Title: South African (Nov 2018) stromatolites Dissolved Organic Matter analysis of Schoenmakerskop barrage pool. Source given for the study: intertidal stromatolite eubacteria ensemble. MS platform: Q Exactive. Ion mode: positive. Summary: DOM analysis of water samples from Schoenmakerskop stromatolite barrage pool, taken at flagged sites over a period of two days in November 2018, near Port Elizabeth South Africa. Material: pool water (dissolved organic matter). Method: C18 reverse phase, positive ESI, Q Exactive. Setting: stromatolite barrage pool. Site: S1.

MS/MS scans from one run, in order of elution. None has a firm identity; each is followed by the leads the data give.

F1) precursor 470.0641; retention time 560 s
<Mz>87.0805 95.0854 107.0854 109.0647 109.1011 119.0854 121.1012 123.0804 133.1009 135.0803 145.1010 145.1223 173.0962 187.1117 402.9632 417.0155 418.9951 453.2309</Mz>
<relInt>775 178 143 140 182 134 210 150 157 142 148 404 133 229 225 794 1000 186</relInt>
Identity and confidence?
By mass alone: 145.1223 C8H17O2+, 145.1010 C11H13+, 135.0803 C9H11O+, 133.1009 C10H13+, 123.0804 C8H11O+, 121.1012 C9H13+, 119.0854 C9H11+, 109.1011 C8H13+, 109.0647 C7H9O+, 107.0854 C8H11+, 95.0854 C7H11+, 87.0805 C5H11O+. Candidate ion formulas, none certain: C23H17ClNO8+ (81% of fragment height). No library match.

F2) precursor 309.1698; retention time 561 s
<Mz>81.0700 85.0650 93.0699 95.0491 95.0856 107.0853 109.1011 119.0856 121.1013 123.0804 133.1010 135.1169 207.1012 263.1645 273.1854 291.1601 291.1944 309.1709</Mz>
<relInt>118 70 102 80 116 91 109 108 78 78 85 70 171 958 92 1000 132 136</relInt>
<ann>"C6H9+" "C5H9O+" "C7H9+" "C6H7O+" "C7H11+" "C8H11+" "C8H13+" "C9H11+" "C9H13+" "C8H11O+" "C10H13+" "C10H15+" "C12H15O3+" "C16H23O3+ (loss of CH2O2)" "" "" "" "precursor"</ann>
What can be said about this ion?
Ion C17H25O5+, likely [M+H]+ of C17H24O5; structure open.

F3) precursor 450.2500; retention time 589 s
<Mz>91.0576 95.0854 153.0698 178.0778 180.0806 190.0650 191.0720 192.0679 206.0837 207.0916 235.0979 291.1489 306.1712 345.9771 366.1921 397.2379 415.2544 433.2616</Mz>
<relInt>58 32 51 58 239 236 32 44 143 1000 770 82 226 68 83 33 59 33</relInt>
<ann>"" "" "C12H9+" "" "C13H10N+" "C14H8N+" "" "" "C14H10N2+•" "C14H11N2+" "C14H11N4+" "C19H19N2O+" "C18H20N5+" "" "C20H24N5O2+ (loss of C5H8O)" "" "" ""</ann>
Annotation?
[M+H]+ of C25H31N5O3; best candidate, uncertain: CCCCC(=O)N(Cc1ccc(-c2ccccc2-c2nn[nH]n2)cc1)C(C(=O)OC)C(C)C. Class: Carboxylic acids and derivatives.
Possible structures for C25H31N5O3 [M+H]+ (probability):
CCCCC(=O)N(Cc1ccc(-c2ccccc2-c2nn[nH]n2)cc1)C(C(=O)OC)C(C)C, p=57%
CCCCC(=O)N(Cc1ccc(-c2ccccc2-c2nn[nH]n2)cc1)C(CCC)C(=O)OC, p=4%
not listed, p=39%

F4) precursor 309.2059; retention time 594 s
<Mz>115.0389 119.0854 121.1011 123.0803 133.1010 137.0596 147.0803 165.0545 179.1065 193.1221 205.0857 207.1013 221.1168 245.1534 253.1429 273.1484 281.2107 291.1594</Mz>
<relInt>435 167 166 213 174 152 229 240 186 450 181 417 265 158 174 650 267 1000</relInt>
<ann>"C5H7O3+" "C9H11+" "C9H13+" "C8H11O+" "C10H13+" "C8H9O2+" "C10H11O+" "C9H9O3+" "C11H15O2+" "C12H17O2+" "" "C12H15O3+" "C13H17O3+ (loss of C5H12O)" "C16H21O2+ (loss of C2H8O2)" "C14H21O4+ (loss of C4H8)" "" "C17H29O3+ (loss of CO)" ""</ann>
Which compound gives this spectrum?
Tentative composition C18H29O4+.

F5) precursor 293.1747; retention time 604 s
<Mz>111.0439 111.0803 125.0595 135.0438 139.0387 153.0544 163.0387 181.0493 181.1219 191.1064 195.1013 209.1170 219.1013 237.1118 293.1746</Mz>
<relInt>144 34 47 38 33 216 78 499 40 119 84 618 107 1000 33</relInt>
<ann>"C6H7O2+" "" "C7H9O2+" "" "" "C8H9O3+" "C9H7O3+" "C9H9O4+" "C11H17O2+" "C12H15O2+" "C11H15O3+ (loss of C6H10O)" "C12H17O3+ (loss of C5H8O)" "C13H15O3+ (loss of C4H10O)" "C13H17O4+ (loss of C4H8)" "precursor"</ann>
What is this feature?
Ion C17H25O4+, likely [M+H]+ of C17H24O4; structure open.

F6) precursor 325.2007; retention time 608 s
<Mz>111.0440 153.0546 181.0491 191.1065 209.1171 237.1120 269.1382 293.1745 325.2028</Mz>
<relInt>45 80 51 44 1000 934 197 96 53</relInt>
<ann>"C6H7O2+" "C8H9O3+" "C9H9O4+" "C12H15O2+" "C12H17O3+" "C13H17O4+ (loss of C5H12O)" "C14H21O5+ (loss of C4H8)" "C17H25O4+ (loss of CH4O)" "precursor"</ann>
What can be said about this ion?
Ion C18H29O5+, likely [M+H]+ of C18H28O5; structure open.

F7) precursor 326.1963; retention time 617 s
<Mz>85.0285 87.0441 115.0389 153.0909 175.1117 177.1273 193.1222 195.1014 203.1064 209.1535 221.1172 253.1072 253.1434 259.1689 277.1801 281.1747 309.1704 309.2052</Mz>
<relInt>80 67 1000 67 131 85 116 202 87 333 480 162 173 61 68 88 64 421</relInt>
<ann>"C4H5O2+" "C4H7O2+" "C5H7O3+" "C9H13O2+" "C12H15O+" "C12H17O+" "C12H17O2+" "C11H15O3+" "" "C13H21O2+" "C13H17O3+" "C13H17O5+ (loss of C4H11N)" "C14H21O4+ (loss of C3H7NO)" "" "" "C16H25O4+ (loss of CH3NO)" "C17H25O5+ (loss of NH3)" ""</ann>
Best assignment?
Tentative composition C17H28NO5+.

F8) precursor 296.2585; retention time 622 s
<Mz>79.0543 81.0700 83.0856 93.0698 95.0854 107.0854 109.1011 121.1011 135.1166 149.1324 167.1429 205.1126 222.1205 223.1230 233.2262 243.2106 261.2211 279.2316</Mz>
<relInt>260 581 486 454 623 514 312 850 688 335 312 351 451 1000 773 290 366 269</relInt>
<ann>"C6H7+" "C6H9+" "C6H11+" "C7H9+" "C7H11+" "C8H11+" "C8H13+" "C9H13+" "C10H15+" "C11H17+" "C11H19O+" "" "" "" "C17H29+ (loss of CH5NO2)" "C18H27+ (loss of 2 H2O + NH3)" "C18H29O+ (loss of H2O + NH3)" "C18H31O2+ (loss of NH3)"</ann>
Best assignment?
Ion formula C18H34NO2+; adduct and structure open.

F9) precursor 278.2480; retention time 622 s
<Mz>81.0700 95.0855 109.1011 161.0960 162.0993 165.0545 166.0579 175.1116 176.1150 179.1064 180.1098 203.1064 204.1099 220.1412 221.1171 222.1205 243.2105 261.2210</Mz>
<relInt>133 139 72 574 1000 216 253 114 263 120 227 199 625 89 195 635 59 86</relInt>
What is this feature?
Tentative composition C18H32NO+. Much of the strong signal is not assigned to this ion.

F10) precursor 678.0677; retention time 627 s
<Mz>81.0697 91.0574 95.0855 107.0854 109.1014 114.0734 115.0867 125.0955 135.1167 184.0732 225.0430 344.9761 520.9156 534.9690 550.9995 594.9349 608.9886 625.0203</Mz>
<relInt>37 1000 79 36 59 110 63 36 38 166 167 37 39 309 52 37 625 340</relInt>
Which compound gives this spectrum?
By mass alone: 115.0867 C5H11N2O+, 109.1014 C8H13+, 95.0855 C7H11+. No formula scored well. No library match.

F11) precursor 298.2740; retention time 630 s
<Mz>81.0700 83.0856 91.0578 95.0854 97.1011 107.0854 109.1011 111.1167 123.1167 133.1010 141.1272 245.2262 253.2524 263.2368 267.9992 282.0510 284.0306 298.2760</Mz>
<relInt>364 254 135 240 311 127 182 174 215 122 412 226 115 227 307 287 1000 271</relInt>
<ann>"C6H9+" "C6H11+" "" "C7H11+" "C7H13+" "C8H11+" "C8H13+" "C8H15+" "C9H15+" "C10H13+" "C9H17O+" "C18H29+ (loss of 2 H2O + NH3)" "C17H33O+ (loss of CH3NO)" "C18H31O+ (loss of H2O + NH3)" "" "" "" "precursor"</ann>
What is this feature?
Ion formula C18H36NO2+; adduct and structure open. Class: Fatty Acyls.

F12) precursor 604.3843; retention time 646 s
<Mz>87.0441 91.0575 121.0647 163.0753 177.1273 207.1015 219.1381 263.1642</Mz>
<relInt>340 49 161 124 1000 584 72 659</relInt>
<ann>"C4H7O2+" "" "C8H9O+" "C10H11O2+" "C12H17O+" "C12H15O3+" "C14H19O2+" "C16H23O3+"</ann>
Identity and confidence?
Likely Cc1cc(CCC(=O)OCCOCCOCCOC(=O)CCc2cc(C)c(O)c(C(C)(C)C)c2)cc(C(C)(C)C)c1O (C34H50O8, [M+NH4]+). Class: Benzene and substituted derivatives.
Possible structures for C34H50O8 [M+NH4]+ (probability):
Cc1cc(CCC(=O)OCCOCCOCCOC(=O)CCc2cc(C)c(O)c(C(C)(C)C)c2)cc(C(C)(C)C)c1O, p=85%
not listed, p=15%

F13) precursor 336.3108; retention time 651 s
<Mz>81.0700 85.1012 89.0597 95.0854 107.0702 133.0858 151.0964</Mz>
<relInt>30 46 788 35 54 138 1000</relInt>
<ann>"" "C6H13+" "" "" "C4H11O3+" "" "C6H15O4+"</ann>
Which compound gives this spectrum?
Likely Triethylene Glycol Monododecyl Ether, CCCCCCCCCCCCOCCOCCOCCO or a close isomer (C18H38O4, [M+NH4]+). Class: Organooxygen compounds.
Possible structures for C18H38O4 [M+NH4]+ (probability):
Triethylene Glycol Monododecyl Ether, CCCCCCCCCCCCOCCOCCOCCO, p=71%
2-[2-[2-(10-methylundecoxy)ethoxy]ethoxy]ethanol, CC(C)CCCCCCCCCOCCOCCOCCO, p=6%
2-[2-[2-(3-methylundecoxy)ethoxy]ethoxy]ethanol, CCCCCCCCC(C)CCOCCOCCOCCO, p=5%
2-[2-[2-(9-methylundecoxy)ethoxy]ethoxy]ethanol, CCC(C)CCCCCCCCOCCOCCOCCO, p=4%
2-[2-[2-(5-methylundecoxy)ethoxy]ethoxy]ethanol, CCCCCCC(C)CCCCOCCOCCOCCO, p=3%
not listed, p=11%

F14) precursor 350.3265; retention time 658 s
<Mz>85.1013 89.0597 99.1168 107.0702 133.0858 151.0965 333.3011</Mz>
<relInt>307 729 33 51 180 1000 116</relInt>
<ann>"C6H13+" "" "" "C4H11O3+" "" "C6H15O4+" ""</ann>
What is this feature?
Tentatively 2-[2-(2-tridecoxyethoxy)ethoxy]ethanol, CCCCCCCCCCCCCOCCOCCOCCO or a related isomer (C19H40O4, [M+NH4]+). Class: Organooxygen compounds.
Possible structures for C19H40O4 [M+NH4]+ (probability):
2-[2-(2-tridecoxyethoxy)ethoxy]ethanol, CCCCCCCCCCCCCOCCOCCOCCO, p=57%
not listed, p=43%

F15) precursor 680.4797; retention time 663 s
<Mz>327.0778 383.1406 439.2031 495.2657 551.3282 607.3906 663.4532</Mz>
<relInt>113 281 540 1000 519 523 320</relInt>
<ann>"C18H16O4P+" "C22H24O4P+" "C26H32O4P+" "C30H40O4P+" "C34H48O4P+" "C38H56O4P+ (loss of C4H11N)" "C42H64O4P+ (loss of NH3)"</ann>
Which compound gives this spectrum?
Likely Tris(2,4-di-tert-butylphenyl)phosphate, CC(C)(C)c1ccc(OP(=O)(Oc2ccc(C(C)(C)C)cc2C(C)(C)C)Oc2ccc(C(C)(C)C)cc2C(C)(C)C)c(C(C)(C)C)c1 (C42H63O4P, [M+NH4]+). Class: Organic phosphoric acids and derivatives.
Possible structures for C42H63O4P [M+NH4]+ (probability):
Tris(2,4-di-tert-butylphenyl)phosphate, CC(C)(C)c1ccc(OP(=O)(Oc2ccc(C(C)(C)C)cc2C(C)(C)C)Oc2ccc(C(C)(C)C)cc2C(C)(C)C)c(C(C)(C)C)c1, p=84%
not listed, p=16%
